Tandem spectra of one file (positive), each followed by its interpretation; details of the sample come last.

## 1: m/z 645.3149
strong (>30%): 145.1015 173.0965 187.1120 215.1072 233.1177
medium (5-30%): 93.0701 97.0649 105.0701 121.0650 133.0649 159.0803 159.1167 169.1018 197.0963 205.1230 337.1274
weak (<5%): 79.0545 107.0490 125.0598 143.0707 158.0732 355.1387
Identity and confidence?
By mass alone: 169.1018 C13H13+, 159.1167 C12H15+, 145.1015 C11H13+, 121.0650 C8H9O+, 105.0701 C8H9+, 97.0649 C6H9O+, 93.0701 C7H9+. Formula candidates: C31H49O14+ (score 0.22, explains 100%). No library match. Eluted at 3.7 min.

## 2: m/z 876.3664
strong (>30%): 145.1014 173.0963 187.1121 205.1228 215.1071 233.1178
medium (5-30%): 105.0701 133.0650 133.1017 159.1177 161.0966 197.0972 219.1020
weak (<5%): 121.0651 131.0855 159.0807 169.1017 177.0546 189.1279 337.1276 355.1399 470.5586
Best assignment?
By mass alone: 145.1014 C11H13+, 133.1017 C10H13+, 105.0701 C8H9+. No confident formula. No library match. Eluted at 3.7 min.

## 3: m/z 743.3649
strong (>30%): 683.3416 [C36H52NaO11+] 743.3625 [C38H56NaO13+ precursor]
medium (5-30%): 351.1422 [C16H24NaO7+]
weak (<5%): 121.0648 145.1019 173.0967 174.0995 177.8576 187.1122 201.2182 215.1069 [C14H15O2+] 226.0836 233.1189 234.1204 314.2999 351.0996
Best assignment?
Tentatively Cucurbitacin B 2-O-beta-D-glucoside, CC(=O)OC(C)(C)C=CC(=O)C(C)(O)C1C(O)CC2(C)C3CC=C4C(CC(OC5OC(CO)C(O)C(O)C5O)C(=O)C4(C)C)C3(C)C(=O)CC12C or a related isomer (C38H56O13, [M+Na]+). Likely class: Steroids and steroid derivatives. Eluted at 3.7 min.
Possible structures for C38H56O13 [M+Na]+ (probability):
  Cucurbitacin B 2-O-beta-D-glucoside, CC(=O)OC(C)(C)C=CC(=O)C(C)(O)C1C(O)CC2(C)C3CC=C4C(CC(OC5OC(CO)C(O)C(O)C5O)C(=O)C4(C)C)C3(C)C(=O)CC12C, p=0.58
  none of these, p=0.42

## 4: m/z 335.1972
strong (>30%): 120.0810 [C8H10N+] 180.1022 [C10H14NO2+]
medium (5-30%): 86.0967 [C5H12N+] 128.1071 [C7H14NO+] 163.0756 [C10H11O2+]
weak (<5%): 121.0651 [C8H9O+] 131.0494 156.1025 [C8H14NO2+]
What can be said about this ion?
Tentatively COC(=O)C(Cc1ccccc1)NC(=O)C(CC(C)C)NC(C)=O or a related isomer (C18H26N2O4, [M+H]+). Likely class: Carboxylic acids and derivatives. Eluted at 3.7 min.
Possible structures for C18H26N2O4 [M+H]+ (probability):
  COC(=O)C(Cc1ccccc1)NC(=O)C(CC(C)C)NC(C)=O, p=0.63
  none of these, p=0.37

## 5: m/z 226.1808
strong (>30%): 162.0076 163.1483 [C12H19+] 180.1749 [C12H22N+] 226.1805 [C13H24NO2+ precursor]
medium (5-30%): 79.0545 [C6H7+] 81.0701 [C6H9+] 83.0858 [C6H11+] 84.9599 93.0700 [C7H9+] 95.0857 [C7H11+] 97.0649 [C6H9O+] 97.1012 [C7H13+] 100.0757 [C5H10NO+] 107.0855 [C8H11+] 111.0805 [C7H11O+] 121.1012 [C9H13+] 124.1121 [C8H14N+] 143.9970 173.1321 [C13H17+] 181.1592 [C12H21O+] 198.1853 [C12H24NO+] 208.1697 [C13H22NO+]
Annotation?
Best ion formula, uncertain: C13H24NO2+. Eluted at 3.7 min.

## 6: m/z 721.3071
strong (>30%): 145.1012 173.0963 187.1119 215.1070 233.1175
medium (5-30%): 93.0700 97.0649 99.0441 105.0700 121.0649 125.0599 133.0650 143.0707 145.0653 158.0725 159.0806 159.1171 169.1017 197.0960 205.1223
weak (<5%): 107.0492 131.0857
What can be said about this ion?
Formula candidates: C36H49O15+ (score 0.80, explains 100%). If right, neutral C36H48O15, [M+H]+. Assuming C36H49O15+: main product ions: 233.1175 C14H17O3+, 215.1070 C14H15O2+, 205.1223 C13H17O2+, 197.0960 C14H13O+, 187.1119 C13H15O+, 173.0963 C12H13O+, 169.1017 C13H13+, 159.1171 C12H15+, 159.0806 C11H11O+, 145.1012 C11H13+, 145.0653 C10H9O+, 143.0707 C7H11O3+, 133.0650 C9H9O+, 131.0857 C10H11+, 125.0599 C7H9O2+, 121.0649 C8H9O+, 107.0492 C7H7O+, 105.0700 C8H9+, 99.0441 C5H7O2+, 97.0649 C6H9O+, 93.0700 C7H9+. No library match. Eluted at 3.7 min.

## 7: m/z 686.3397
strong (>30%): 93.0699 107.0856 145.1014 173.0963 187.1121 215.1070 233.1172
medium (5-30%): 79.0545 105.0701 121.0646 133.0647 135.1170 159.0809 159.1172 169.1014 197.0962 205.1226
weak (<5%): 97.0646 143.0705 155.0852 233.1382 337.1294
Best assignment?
Formula candidates: C33H52NO14+ (score 0.69, explains 100%). If right, neutral C33H48O14, [M+NH4]+. Assuming C33H52NO14+: fragments: 233.1172 C14H17O3+, 215.1070 C14H15O2+, 205.1226 C13H17O2+, 197.0962 C14H13O+, 187.1121 C13H15O+, 173.0963 C12H13O+, 169.1014 C13H13+, 159.1172 C12H15+, 159.0809 C11H11O+, 145.1014 C11H13+, 143.0705 C7H11O3+, 135.1170 C10H15+, 133.0647 C9H9O+, 121.0646 C8H9O+, 107.0856 C8H11+, 105.0701 C8H9+, 97.0646 C6H9O+, 93.0699 C7H9+, 79.0545 C6H7+. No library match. Eluted at 3.7 min.

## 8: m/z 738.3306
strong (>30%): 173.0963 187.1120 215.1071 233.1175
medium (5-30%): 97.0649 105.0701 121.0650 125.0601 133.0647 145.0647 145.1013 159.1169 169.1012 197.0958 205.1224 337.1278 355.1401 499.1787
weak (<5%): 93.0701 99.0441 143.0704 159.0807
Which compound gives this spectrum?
By mass alone: 169.1012 C13H13+, 159.1169 C12H15+, 145.1013 C11H13+, 125.0601 C7H9O2+, 121.0650 C8H9O+, 105.0701 C8H9+, 97.0649 C6H9O+. Formula candidates: C31H52N3O17+ (score 0.18, explains 100%). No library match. Eluted at 3.7 min.

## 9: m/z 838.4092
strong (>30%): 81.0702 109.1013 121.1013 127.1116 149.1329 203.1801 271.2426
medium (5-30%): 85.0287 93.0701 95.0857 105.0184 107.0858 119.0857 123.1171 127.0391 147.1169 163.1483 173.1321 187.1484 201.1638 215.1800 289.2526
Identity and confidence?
By mass alone: 173.1321 C13H17+, 163.1483 C12H19+, 149.1329 C11H17+, 147.1169 C11H15+, 127.1116 C8H15O+, 127.0391 C6H7O3+, 123.1171 C9H15+, 121.1013 C9H13+, 119.0857 C9H11+, 109.1013 C8H13+, 107.0858 C8H11+, 105.0184 C3H5O4+, 95.0857 C7H11+, 93.0701 C7H9+, 85.0287 C4H5O2+, 81.0702 C6H9+. No confident formula. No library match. Eluted at 3.7 min.

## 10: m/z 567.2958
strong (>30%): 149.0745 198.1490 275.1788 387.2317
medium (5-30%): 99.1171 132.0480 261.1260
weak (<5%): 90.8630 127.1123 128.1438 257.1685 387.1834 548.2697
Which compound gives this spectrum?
Best ion formula, uncertain: C31H44NaO8+. This ion alone may not settle the call. Eluted at 3.8 min.

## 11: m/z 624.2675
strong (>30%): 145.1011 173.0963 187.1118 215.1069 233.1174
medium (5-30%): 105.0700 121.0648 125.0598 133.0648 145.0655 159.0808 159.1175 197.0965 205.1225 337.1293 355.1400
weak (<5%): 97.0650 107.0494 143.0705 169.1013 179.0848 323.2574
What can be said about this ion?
By mass alone: 159.1175 C12H15+, 145.1011 C11H13+, 125.0598 C7H9O2+, 121.0648 C8H9O+, 105.0700 C8H9+. Formula candidates: C30H42NO13+ (score 0.31, explains 100%). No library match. Eluted at 3.8 min.

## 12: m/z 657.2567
strong (>30%): 339.0979 [C18H15N2O5+]
medium (5-30%): 285.1229 [C16H17N2O3+] 294.1011 307.0715 [C17H11N2O4+] 367.0932 [C19H15N2O6+] 385.1039 [C19H17N2O7+] 625.2279 [C34H33N4O8+]
weak (<5%): 136.0766 138.0557 188.0350 257.1296 272.1169 279.0764 293.0913 294.0673 295.1098 303.1367 325.0832 349.0827 392.7353 526.4285 657.2482
Which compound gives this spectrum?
Best ion formula, uncertain: C35H37N4O9+. Likely class: Tetrapyrroles and derivatives. Eluted at 3.8 min.

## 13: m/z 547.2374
strong (>30%): 461.2364 [C20H38NaO10+] 503.2469 [C22H40NaO11+] 547.2363 [C23H40NaO13+ precursor]
medium (5-30%): 299.1830 [C14H28NaO5+] 327.1781 [C15H28NaO6+] 443.2285 [C22H35O9+]
weak (<5%): 377.1446
What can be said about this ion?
Best ion formula, uncertain: C23H40NaO13+. Eluted at 3.8 min.

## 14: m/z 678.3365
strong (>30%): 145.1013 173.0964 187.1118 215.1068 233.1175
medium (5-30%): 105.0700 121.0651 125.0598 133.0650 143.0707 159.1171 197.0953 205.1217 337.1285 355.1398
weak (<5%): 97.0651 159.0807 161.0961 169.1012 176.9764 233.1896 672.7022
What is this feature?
By mass alone: 159.1171 C12H15+, 145.1013 C11H13+, 143.0707 C7H11O3+, 125.0598 C7H9O2+, 121.0651 C8H9O+, 105.0700 C8H9+. No confident formula. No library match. Eluted at 3.8 min.

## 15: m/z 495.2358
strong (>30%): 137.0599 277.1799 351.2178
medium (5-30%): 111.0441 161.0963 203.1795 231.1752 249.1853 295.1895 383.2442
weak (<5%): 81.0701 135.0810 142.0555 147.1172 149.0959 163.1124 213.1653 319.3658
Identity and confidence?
Formula candidates: C27H36NaO7+ (score 0.62, explains 93%). If right, neutral C27H36O7, [M+Na]+. Assuming C27H36NaO7+: fragment formulas: 351.2178 C20H31O5+, 295.1895 C15H28NaO4+, 277.1799 C17H25O3+, 249.1853 C16H25O2+, 231.1752 C16H23O+, 203.1795 C15H23+, 161.0963 C11H13O+, 149.0959 C10H13O+, 137.0599 C8H9O2+, 111.0441 C6H7O2+, 81.0701 C6H9+. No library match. Eluted at 4.0 min.

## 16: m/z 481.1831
strong (>30%): 75.0444 [C3H7O2+] 136.0759 [C8H10NO+] 283.0717 315.0974 [C16H15N2O5+] 389.1351 [C19H21N2O7+] 421.1612 [C20H25N2O8+]
medium (5-30%): 148.0760 [C9H10NO+] 164.0705 [C9H10NO2+] 176.0706 [C10H10NO2+] 255.0766 [C14H11N2O3+] 285.0882 [C15H13N2O4+] 289.1183 [C15H17N2O4+] 317.1159 329.1125 [C17H17N2O5+] 343.0924 347.1240 [C17H19N2O6+] 353.0779 357.1091 375.1195 [C18H19N2O7+] 385.1026 [C19H17N2O7+] 417.1299 [C20H21N2O8+] 449.1562 [C21H25N2O9+]
What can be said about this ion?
Best ion formula, uncertain: C22H29N2O10+. Eluted at 4.0 min.

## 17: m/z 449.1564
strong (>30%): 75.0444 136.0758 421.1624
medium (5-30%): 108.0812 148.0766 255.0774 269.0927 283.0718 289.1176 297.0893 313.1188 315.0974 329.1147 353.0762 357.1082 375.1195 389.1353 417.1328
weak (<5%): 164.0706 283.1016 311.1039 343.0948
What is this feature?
Mass differences fit CO to 421.1624, C2H4O2 to 389.1353. Formula candidates: C21H25N2O9+ (score 0.69, explains 89%). If right, neutral C21H24N2O9, [M+H]+. Assuming C21H25N2O9+: main product ions: 421.1624 C20H25N2O8+, 389.1353 C19H21N2O7+, 375.1195 C18H19N2O7+, 357.1082 C18H17N2O6+, 353.0762 C18H13N2O6+, 329.1147 C17H17N2O5+, 315.0974 C16H15N2O5+, 313.1188 C17H17N2O4+, 311.1039 C17H15N2O4+, 289.1176 C15H17N2O4+, 283.1016 C10H19O9+, 283.0718 C15H11N2O4+, 269.0927 C15H13N2O3+, 255.0774 C14H11N2O3+, 148.0766 C9H10NO+, 136.0758 C8H10NO+, 108.0812 C7H10N+, 75.0444 C3H7O2+. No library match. Eluted at 4.0 min.

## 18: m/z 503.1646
strong (>30%): 327.0968 343.1266 [C16H20N2NaO5+] 427.1476 [C20H24N2NaO7+] 459.1750 [C21H28N2NaO8+] 503.1649 [C22H28N2NaO10+ precursor]
medium (5-30%): 136.0759 [C8H10NO+] 219.1752 [C15H23O+] 220.1786 257.0921 [C14H13N2O3+] 274.0700 283.1050 [C14H16N2NaO3+] 313.1158 [C15H18N2NaO4+] 327.1314 [C16H20N2NaO4+] 341.1112 [C16H18N2NaO5+] 363.0952 [C17H17NO8+•] 369.1380 371.1220 [C17H20N2NaO6+] 372.1297 [C16H22NO9+] 395.1213 [C19H20N2NaO6+] 397.1380 [C19H22N2NaO6+] 471.1372 [C21H24N2NaO9+]
weak (<5%): 342.1194 [C15H20NO8+]
What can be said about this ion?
Best ion formula, uncertain: C22H28N2NaO10+. Eluted at 4.0 min.

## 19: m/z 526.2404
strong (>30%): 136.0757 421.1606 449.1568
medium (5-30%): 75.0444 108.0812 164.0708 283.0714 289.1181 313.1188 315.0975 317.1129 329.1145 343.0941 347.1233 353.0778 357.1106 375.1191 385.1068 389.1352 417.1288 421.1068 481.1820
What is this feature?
By mass alone: 136.0757 C8H10NO+, 108.0812 C7H10N+, 75.0444 C3H7O2+. Possible markers: 136.0757 (tyrosine immonium). No confident formula. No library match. Eluted at 4.1 min.

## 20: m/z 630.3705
strong (>30%): 115.1117 [C7H15O+] 117.0913 [C6H13O2+] 173.1540 [C10H21O2+] 365.2896 [C19H41O6+]
medium (5-30%): 85.0288 [C4H5O2+] 104.0737 127.0390 [C6H7O3+] 169.1026 175.1324 [C9H19O3+] 196.8912 247.8995
Identity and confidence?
Best ion formula, uncertain: C28H56NO14+. Eluted at 4.1 min.

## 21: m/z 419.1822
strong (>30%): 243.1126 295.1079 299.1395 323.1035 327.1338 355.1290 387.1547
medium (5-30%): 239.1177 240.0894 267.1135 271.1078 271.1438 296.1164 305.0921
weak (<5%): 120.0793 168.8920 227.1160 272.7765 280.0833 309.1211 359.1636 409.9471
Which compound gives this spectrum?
Mass differences fit CH4O to 387.1547, C6H12O6 to 239.1177. No confident formula. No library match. Eluted at 4.1 min.

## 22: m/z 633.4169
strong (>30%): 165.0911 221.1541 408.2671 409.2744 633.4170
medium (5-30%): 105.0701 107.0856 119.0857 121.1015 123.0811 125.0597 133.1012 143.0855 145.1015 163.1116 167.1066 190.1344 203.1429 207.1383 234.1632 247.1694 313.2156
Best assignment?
By mass alone: 163.1116 C11H15O+, 145.1015 C11H13+, 143.0855 C11H11+, 133.1012 C10H13+, 125.0597 C7H9O2+, 123.0811 C8H11O+, 121.1015 C9H13+, 119.0857 C9H11+, 107.0856 C8H11+, 105.0701 C8H9+. Formula candidates: C40H57O6+ (score 0.40, explains 93%). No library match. Eluted at 4.3 min.

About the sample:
Source: Cucumis melo (melon)
Instrument: Q Exactive
Run details: time: 5 days; treatment: Bacillus subtilis 3610 alone; material: leaves
Project: bacterized leaves
